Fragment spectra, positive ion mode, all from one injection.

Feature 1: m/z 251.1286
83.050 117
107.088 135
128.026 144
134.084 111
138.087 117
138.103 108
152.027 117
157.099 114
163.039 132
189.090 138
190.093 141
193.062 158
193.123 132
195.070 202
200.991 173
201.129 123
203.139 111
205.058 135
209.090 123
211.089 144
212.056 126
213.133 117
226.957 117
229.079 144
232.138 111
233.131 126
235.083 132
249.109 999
Ion formula probably C12H20NaO4+. A better scan would help confirm this. RT 179 s.

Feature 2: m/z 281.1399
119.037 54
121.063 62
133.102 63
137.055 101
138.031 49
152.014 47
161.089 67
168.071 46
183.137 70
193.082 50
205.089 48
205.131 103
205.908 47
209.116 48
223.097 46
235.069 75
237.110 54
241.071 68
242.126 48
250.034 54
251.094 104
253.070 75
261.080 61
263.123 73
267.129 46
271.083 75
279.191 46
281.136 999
Ion formula probably C15H21O5+. A better scan would help confirm this. RT 183 s.

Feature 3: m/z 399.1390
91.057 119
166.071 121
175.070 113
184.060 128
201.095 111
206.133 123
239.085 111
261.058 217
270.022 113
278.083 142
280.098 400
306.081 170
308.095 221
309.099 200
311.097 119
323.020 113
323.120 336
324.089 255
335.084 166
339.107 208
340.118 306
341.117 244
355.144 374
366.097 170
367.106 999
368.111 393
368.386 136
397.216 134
Likely formula C24H18N2O4 ([M+H]+, ion C24H19N2O4+). A better scan would help confirm this. RT 267 s.

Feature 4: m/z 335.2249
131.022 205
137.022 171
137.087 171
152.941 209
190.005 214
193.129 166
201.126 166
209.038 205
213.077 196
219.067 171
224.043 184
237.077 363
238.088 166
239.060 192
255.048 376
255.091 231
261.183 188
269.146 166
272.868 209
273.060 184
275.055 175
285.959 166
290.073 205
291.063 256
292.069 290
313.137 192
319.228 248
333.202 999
Ion formula probably C20H31O4+. A better scan would help confirm this. RT 277 s.

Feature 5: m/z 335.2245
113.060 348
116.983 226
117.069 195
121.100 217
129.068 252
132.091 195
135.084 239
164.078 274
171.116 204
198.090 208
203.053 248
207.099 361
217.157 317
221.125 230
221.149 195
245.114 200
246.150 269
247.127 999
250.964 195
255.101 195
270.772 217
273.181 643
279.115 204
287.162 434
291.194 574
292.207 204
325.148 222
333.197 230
Ion formula probably C20H31O4+. A better scan would help confirm this. RT 323 s.

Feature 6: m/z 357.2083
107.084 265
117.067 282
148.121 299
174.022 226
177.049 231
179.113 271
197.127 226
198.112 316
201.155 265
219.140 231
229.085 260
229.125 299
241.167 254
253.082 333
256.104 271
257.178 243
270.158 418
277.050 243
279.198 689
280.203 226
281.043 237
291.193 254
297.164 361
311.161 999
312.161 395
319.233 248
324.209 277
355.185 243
Ion formula probably C20H30NaO4+. A better scan would help confirm this. Some main peaks are unassigned, so the spectrum may be mixed. RT 323 s.

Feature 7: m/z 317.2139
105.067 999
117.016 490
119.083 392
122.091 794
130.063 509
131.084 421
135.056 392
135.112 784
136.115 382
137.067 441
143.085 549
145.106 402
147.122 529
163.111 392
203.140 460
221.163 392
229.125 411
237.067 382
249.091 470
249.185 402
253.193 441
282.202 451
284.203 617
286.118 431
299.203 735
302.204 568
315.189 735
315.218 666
Neutral losses: H2O to 299.203. Ion formula probably C20H29O3+. A better scan would help confirm this. RT 356 s.

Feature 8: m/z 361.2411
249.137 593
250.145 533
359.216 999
Ion formula probably C22H33O4+. A better scan would help confirm this. RT 359 s.

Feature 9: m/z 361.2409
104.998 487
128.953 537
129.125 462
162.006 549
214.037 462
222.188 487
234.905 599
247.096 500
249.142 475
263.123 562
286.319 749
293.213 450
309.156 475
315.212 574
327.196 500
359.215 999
Ion formula probably C22H33O4+. This ion alone may not settle the call. RT 391 s.

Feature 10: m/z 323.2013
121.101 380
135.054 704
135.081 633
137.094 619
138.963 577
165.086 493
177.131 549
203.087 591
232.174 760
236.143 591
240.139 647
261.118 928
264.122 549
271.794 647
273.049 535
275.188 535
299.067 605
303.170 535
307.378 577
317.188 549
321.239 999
Ion formula probably C20H28NaO2+. This ion alone may not settle the call. RT 460 s.

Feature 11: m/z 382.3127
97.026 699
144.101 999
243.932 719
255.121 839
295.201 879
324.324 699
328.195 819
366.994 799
Ion formula probably C24H41NNaO+. This ion alone may not settle the call. RT 579 s.

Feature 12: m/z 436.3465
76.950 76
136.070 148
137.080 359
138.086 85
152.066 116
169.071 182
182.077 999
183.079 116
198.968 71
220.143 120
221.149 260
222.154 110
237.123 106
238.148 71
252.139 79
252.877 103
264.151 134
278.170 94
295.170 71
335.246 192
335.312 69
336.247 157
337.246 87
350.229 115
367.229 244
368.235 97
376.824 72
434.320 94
Ion formula probably C26H46NO4+. A better scan would help confirm this. Some main peaks are unassigned, so the spectrum may be mixed. RT 603 s.

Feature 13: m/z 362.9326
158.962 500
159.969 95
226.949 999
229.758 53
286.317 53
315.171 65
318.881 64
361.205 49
Likely inorganic or metal-containing ion. RT 653 s.

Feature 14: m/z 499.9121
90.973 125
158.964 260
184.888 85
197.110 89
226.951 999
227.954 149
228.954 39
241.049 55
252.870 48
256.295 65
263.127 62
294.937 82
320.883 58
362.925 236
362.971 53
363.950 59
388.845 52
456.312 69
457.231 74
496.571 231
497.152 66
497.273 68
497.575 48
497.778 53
Likely inorganic or metal-containing ion. RT 661 s.

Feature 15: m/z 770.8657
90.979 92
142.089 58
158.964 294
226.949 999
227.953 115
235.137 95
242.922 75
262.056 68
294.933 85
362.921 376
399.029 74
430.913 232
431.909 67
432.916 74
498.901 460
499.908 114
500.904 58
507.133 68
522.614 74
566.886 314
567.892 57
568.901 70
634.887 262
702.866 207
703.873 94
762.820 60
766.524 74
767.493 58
Likely salt cluster ion: C11H7O18F6Na10+. RT 697 s.

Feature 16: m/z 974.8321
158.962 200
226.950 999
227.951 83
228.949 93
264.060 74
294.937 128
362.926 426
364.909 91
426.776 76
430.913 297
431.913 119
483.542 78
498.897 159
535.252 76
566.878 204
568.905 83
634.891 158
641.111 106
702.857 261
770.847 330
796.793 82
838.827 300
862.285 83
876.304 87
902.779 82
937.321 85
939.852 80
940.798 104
Ion formula probably C58H113NNaO8+. This ion alone may not settle the call. Some main peaks are unassigned, so the spectrum may be mixed. RT 725 s.

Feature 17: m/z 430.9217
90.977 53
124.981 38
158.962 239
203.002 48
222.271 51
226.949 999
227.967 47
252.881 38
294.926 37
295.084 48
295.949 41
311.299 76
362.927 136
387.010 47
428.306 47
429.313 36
Likely inorganic or metal-containing ion. RT 728 s.

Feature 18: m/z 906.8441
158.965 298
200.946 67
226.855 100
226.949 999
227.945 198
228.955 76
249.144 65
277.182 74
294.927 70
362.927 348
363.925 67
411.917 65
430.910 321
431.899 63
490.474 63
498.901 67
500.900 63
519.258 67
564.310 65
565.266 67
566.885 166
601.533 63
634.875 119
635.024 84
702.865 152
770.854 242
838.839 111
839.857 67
Ion formula probably C57H112NO6+. A better scan would help confirm this. Some main peaks are unassigned, so the spectrum may be mixed. RT 728 s.

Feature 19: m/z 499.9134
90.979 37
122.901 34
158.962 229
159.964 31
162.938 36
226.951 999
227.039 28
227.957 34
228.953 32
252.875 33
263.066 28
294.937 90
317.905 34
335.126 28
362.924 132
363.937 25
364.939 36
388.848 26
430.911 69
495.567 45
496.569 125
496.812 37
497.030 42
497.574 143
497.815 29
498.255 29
Likely inorganic or metal-containing ion. RT 749 s.

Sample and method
Source: Cyanobacteria
Mass spectrometer: maXis
Preparation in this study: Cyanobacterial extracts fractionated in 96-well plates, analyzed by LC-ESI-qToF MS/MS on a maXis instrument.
Method: LC-ESI-qToF MS/MS, maXis
Title: Cyanobacteria
